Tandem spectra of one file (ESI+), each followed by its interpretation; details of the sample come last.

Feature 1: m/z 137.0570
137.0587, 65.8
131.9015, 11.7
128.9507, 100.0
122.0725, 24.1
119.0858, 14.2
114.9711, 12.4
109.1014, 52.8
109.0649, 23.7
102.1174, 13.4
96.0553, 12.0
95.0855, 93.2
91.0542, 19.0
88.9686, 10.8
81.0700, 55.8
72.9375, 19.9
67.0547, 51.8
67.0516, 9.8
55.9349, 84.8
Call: No formula scored well. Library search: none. Retention time: 2.2 min.

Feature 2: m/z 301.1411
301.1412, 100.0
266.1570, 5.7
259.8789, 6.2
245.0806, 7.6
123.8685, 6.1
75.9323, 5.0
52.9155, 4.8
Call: Best ion formula, uncertain: C16H22NaO4+. Retention time: 2.6 min.

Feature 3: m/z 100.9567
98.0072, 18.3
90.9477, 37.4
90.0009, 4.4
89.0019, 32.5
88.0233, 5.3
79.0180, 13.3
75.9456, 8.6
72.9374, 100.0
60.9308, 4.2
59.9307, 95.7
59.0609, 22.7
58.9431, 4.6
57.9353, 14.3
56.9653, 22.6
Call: Likely inorganic or metal-containing ion. Retention time: 6.2 min.

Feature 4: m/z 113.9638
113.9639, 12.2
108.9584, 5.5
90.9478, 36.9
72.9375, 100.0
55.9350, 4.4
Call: Reads as iron adduct ion (FeC2H4NO+). Retention time: 9.9 min.

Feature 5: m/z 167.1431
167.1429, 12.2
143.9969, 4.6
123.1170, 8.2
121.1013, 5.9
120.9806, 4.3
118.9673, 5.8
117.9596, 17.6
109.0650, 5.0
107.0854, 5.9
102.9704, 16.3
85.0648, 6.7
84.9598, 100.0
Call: Best ion formula, uncertain: C11H19O+. This spectrum alone may not be enough to confirm it. Much of the strong signal is not assigned to this ion. Retention time: 10.3 min.

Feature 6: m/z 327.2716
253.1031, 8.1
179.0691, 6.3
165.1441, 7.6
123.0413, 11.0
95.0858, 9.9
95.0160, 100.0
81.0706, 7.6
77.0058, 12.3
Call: No formula scored well. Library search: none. Retention time: 10.6 min.

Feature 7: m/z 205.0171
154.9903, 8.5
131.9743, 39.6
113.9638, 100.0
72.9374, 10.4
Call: Likely inorganic or metal-containing ion. Retention time: 10.7 min.

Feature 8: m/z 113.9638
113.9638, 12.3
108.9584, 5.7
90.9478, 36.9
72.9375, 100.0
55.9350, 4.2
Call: Likely inorganic or metal-containing ion. Retention time: 14.9 min.

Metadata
Acquired on: Q Exactive
Run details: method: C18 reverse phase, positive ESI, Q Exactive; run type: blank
Data set: SD Zoo - Rhino fecal samples 2019
MassIVE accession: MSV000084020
